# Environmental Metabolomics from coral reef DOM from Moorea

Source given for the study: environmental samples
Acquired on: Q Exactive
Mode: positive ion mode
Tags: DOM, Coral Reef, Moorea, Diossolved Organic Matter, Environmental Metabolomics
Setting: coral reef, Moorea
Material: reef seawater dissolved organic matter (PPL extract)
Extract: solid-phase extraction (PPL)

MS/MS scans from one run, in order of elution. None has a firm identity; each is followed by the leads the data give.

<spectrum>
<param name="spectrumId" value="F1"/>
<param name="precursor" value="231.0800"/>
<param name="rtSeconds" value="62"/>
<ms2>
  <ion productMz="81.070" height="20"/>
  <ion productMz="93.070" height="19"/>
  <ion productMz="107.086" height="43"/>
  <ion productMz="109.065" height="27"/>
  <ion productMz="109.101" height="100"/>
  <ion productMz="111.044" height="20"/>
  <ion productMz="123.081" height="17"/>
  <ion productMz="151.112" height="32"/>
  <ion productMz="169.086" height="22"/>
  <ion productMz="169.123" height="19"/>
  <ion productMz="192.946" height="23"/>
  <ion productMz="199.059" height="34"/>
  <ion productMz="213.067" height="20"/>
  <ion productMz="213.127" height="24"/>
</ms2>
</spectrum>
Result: Fragments with one fitting formula: 169.086 C9H13O3+, 151.112 C10H15O+, 123.081 C8H11O+, 111.044 C6H7O2+, 109.101 C8H13+, 109.065 C7H9O+, 107.086 C8H11+, 93.070 C7H9+, 81.070 C6H9+.

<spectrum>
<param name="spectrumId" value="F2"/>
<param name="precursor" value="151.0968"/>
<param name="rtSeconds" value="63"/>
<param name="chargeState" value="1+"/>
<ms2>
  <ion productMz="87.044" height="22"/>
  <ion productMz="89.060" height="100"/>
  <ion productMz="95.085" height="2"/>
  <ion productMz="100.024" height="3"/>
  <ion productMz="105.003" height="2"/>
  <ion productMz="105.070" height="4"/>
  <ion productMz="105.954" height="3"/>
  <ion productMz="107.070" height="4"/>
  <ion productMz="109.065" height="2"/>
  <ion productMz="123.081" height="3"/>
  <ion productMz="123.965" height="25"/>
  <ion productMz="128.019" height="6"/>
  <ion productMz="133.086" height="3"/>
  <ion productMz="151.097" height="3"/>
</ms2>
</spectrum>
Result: Likely Triethylene glycol, OCCOCCOCCO (C6H14O4, [M+H]+). Class: Organooxygen compounds. Estimated probability 0.78.
Annotated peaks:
  m/z 87.044 C4H7O2+ loss of C2H8O2
  m/z 89.060 C4H9O2+ loss of C2H6O2
  m/z 107.070 C4H11O3+ loss of C2H4O
  m/z 151.097 C6H15O4+ (precursor)
Ranked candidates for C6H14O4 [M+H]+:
  Triethylene glycol, OCCOCCOCCO (0.78)
  other (0.22)

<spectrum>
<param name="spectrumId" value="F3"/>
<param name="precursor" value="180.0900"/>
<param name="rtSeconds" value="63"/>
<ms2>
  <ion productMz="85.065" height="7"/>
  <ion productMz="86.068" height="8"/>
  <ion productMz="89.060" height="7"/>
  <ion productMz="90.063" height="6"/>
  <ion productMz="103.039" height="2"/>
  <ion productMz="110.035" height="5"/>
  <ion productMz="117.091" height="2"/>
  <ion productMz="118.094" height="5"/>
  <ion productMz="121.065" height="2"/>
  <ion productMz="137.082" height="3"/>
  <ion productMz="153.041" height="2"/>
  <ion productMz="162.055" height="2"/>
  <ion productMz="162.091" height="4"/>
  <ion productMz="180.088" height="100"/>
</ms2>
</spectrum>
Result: Fragments with one fitting formula: 137.082 C6H9N4+, 121.065 C8H9O+, 117.091 C6H13O2+, 110.035 C4H4N3O+, 85.065 C5H9O+.

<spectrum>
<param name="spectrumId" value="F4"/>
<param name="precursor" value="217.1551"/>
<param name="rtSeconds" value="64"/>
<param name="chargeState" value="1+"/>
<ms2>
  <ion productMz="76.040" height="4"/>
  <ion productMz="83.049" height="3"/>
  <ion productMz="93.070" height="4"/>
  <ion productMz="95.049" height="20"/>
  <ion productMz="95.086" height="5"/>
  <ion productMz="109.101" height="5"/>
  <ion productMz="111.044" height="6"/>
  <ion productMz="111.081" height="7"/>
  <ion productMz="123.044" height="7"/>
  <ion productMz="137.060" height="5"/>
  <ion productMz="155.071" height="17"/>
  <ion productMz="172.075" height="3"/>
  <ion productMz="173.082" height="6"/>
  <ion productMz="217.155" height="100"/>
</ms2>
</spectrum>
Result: Tentative composition C10H21N2O3+. This ion alone may not settle the call. Estimated probability 0.59.
Annotated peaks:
  m/z 76.040 C2H6NO2+ loss of C8H15NO
  m/z 83.049 C5H7O+ loss of C5H14N2O2
  m/z 93.070 C7H9+ loss of C3H12N2O3
  m/z 95.049 C6H7O+ loss of C4H14N2O2
  m/z 95.086 C7H11+ loss of C3H10N2O3
  m/z 109.101 C8H13+ loss of C2H8N2O3
  m/z 111.044 C6H7O2+ loss of C4H14N2O
  m/z 111.081 C7H11O+ loss of C3H10N2O2
  m/z 217.155 C10H21N2O3+ (precursor)

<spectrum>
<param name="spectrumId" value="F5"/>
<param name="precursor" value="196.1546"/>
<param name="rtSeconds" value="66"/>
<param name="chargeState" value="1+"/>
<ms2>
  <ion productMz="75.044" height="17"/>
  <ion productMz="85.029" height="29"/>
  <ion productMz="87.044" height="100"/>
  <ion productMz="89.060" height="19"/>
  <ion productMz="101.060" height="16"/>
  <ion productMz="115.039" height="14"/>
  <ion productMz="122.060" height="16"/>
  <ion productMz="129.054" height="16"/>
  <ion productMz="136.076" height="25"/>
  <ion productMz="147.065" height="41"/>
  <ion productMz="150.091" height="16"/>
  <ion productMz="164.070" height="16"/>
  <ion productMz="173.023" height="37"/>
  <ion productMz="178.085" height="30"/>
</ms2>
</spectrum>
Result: C8H22NO4+; most likely C8H18O4 as [M+NH4]+. No structure assigned.

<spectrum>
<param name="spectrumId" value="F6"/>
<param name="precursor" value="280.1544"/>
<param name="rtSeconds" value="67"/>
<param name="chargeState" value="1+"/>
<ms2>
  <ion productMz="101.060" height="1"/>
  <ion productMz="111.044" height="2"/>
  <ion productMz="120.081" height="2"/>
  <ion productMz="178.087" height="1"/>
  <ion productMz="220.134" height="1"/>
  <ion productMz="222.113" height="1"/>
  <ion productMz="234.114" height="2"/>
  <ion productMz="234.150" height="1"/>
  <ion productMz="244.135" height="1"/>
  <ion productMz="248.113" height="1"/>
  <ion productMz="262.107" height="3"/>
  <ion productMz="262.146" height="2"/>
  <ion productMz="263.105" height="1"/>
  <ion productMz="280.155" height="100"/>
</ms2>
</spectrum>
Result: Composition C15H22NO4+; not identified further. Estimated probability 0.93.
Annotated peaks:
  m/z 101.060 C5H9O2+ loss of C10H13NO2
  m/z 111.044 C6H7O2+ loss of C9H15NO2
  m/z 120.081 C8H10N+ loss of C7H12O4
  m/z 178.087 C10H12NO2+ loss of C5H10O2
  m/z 220.134 C13H18NO2+ loss of C2H4O2
  m/z 222.113 C12H16NO3+ loss of C3H6O
  m/z 280.155 C15H22NO4+ (precursor)

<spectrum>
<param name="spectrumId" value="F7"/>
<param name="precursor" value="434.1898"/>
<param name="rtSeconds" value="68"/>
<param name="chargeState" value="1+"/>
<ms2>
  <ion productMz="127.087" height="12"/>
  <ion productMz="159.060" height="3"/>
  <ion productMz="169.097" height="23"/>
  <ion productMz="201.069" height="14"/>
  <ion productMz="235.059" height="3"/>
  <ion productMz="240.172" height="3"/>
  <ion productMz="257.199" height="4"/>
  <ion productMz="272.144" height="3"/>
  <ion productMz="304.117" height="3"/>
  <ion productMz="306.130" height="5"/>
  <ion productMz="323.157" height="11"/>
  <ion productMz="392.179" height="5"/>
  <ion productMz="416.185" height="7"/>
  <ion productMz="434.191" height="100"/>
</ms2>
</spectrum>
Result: C17H32N5O4S2+; most likely C17H31N5O4S2 as [M+H]+. No structure assigned. Class: Carboxylic acids and derivatives. Estimated probability 0.85.
Annotated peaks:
  m/z 127.087 C6H11N2O+
  m/z 159.060 C6H11N2OS+
  m/z 169.097 C8H13N2O2+
  m/z 306.130 C12H24N3O2S2+ loss of C5H8N2O2
  m/z 323.157 C12H27N4O2S2+ loss of C5H5NO2
  m/z 392.179 C15H30N5O3S2+ loss of C2H2O
  m/z 434.191 C17H32N5O4S2+ (precursor)

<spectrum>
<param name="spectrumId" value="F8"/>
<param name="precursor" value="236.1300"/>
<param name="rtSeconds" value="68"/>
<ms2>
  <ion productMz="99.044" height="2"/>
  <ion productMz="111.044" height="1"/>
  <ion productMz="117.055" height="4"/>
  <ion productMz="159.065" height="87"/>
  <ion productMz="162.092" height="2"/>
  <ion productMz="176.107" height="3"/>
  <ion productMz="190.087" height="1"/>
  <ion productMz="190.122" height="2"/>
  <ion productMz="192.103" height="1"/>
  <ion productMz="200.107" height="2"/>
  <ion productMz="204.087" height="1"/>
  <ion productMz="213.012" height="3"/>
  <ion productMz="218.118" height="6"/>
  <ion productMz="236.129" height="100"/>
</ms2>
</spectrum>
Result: Tentative composition C13H18NO3+.

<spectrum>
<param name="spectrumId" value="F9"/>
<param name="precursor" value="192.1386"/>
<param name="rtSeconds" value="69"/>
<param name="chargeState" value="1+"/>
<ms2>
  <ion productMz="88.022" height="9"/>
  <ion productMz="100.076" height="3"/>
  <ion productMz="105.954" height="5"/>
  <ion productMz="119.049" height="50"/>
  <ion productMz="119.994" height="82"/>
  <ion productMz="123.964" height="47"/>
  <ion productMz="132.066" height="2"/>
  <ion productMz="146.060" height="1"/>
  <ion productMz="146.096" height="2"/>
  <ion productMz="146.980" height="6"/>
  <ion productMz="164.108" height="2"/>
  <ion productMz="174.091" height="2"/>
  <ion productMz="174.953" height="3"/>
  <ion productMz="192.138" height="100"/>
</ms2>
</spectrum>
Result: Composition C12H18NO+; not identified further.

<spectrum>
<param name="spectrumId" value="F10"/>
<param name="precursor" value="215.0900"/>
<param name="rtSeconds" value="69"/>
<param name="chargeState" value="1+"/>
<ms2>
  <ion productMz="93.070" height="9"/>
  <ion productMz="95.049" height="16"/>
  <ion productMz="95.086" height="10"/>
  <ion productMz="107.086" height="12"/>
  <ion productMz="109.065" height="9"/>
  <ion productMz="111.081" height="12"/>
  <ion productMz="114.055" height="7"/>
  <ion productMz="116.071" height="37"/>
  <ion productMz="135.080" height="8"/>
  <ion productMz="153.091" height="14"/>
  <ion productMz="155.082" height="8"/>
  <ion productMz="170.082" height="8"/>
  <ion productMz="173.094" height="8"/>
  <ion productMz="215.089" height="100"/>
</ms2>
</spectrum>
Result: C8H16NaO5+; most likely C8H16O5 as [M+Na]+. No structure assigned. Estimated probability 0.82.
Annotated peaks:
  m/z 93.070 C7H9+ loss of CH7NaO5
  m/z 95.049 C6H7O+ loss of C2H9NaO4
  m/z 95.086 C7H11+ loss of CH5NaO5
  m/z 107.086 C8H11+ loss of H5NaO5
  m/z 109.065 C7H9O+ loss of CH7NaO4
  m/z 111.081 C7H11O+ loss of CH5NaO4
  m/z 215.089 C8H16NaO5+ (precursor)

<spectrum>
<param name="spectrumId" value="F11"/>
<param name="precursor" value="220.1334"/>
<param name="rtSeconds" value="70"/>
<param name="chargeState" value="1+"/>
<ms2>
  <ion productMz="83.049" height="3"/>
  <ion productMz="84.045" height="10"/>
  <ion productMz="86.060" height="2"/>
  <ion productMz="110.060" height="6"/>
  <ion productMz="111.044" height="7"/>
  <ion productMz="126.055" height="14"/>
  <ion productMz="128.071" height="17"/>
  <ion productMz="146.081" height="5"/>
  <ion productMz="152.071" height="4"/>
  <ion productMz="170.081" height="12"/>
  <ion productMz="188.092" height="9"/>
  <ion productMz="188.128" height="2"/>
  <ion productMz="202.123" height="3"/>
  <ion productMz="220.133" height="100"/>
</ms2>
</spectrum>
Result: C13H18NO2+; most likely C13H17NO2 as [M+H]+. No structure assigned. Estimated probability 0.79.
Annotated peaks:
  m/z 83.049 C5H7O+ loss of C8H11NO
  m/z 84.045 C4H6NO+ loss of C9H12O
  m/z 86.060 C4H8NO+ loss of C9H10O
  m/z 110.060 C6H8NO+ loss of C7H10O
  m/z 111.044 C6H7O2+ loss of C7H11N
  m/z 126.055 C6H8NO2+ loss of C7H10
  m/z 128.071 C6H10NO2+ loss of C7H8
  m/z 152.071 C8H10NO2+ loss of C5H8
  m/z 202.123 C13H16NO+ loss of H2O
  m/z 220.133 C13H18NO2+ (precursor)

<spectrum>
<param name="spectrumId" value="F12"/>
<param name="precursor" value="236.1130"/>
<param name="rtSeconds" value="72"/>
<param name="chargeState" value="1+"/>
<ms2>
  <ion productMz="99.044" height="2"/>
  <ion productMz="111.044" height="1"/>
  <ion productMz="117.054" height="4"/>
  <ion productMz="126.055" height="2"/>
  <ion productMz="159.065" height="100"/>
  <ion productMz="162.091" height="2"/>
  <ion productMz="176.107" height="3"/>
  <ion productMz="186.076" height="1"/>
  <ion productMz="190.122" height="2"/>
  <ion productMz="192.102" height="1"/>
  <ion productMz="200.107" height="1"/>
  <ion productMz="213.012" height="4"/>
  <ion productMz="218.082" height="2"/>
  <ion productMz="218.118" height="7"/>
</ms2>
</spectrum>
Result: Likely triacetin, CC(=O)OCC(COC(C)=O)OC(C)=O (C9H14O6, [M+NH4]+). Estimated probability 0.81.
Annotated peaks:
  m/z 117.054 C5H9O3+ loss of C4H9NO3
  m/z 159.065 C7H11O4+ loss of C2H7NO2
Ranked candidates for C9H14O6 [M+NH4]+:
  triacetin, CC(=O)OCC(COC(C)=O)OC(C)=O (0.81)
  1,1-diacetyloxypropan-2-yl acetate, CC(=O)OC(C)C(OC(C)=O)OC(C)=O (0.04)
  other (0.15)

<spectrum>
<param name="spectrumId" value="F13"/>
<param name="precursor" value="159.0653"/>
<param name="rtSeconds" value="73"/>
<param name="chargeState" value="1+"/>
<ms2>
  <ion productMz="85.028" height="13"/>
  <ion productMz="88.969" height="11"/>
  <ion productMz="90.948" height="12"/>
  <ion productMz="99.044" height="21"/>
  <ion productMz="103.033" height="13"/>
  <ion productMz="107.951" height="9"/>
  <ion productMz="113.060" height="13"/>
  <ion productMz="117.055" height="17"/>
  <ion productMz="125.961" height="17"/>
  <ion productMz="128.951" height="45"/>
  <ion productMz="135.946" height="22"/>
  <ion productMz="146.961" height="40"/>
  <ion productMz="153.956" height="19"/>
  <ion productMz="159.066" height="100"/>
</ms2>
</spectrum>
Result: Composition C7H11O4+; not identified further. May be an in-source fragment. Much of the strong signal is not assigned to this ion.

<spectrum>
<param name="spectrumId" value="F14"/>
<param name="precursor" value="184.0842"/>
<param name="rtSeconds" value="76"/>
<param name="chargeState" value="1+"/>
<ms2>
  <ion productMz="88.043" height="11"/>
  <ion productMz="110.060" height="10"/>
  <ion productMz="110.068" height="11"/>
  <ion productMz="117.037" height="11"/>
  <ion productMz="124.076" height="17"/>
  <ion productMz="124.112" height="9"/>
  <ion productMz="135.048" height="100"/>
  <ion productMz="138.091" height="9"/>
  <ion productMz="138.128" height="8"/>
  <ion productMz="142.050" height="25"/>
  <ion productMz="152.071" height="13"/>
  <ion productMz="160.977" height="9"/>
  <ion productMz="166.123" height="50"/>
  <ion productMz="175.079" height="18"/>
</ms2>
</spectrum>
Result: Fragments with one fitting formula: 152.071 C8H10NO2+, 142.050 C6H8NO3+, 138.091 C8H12NO+, 124.076 C7H10NO+, 110.060 C6H8NO+.

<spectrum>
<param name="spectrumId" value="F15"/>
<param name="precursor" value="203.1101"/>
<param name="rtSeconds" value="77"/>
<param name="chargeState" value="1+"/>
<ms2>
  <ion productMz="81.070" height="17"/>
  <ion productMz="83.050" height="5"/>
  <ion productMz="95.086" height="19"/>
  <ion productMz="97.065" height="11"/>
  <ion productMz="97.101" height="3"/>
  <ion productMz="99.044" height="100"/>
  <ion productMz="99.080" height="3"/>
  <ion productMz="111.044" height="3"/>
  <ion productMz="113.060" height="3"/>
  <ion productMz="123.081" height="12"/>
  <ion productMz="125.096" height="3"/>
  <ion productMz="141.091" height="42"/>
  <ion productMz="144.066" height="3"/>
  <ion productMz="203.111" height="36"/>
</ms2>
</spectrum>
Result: Tentative composition C10H19O2S+. Estimated probability 0.82.
Annotated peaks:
  m/z 81.070 C6H9+ loss of C4H10O2S
  m/z 83.050 C5H7O+ loss of C5H12OS
  m/z 95.086 C7H11+ loss of C3H8O2S
  m/z 97.065 C6H9O+ loss of C4H10OS
  m/z 99.044 C5H7O2+ loss of C5H12S
  m/z 123.081 C8H11O+ loss of C2H8OS
  m/z 141.091 C8H13O2+ loss of C2H6S
  m/z 203.111 C10H19O2S+ (precursor)
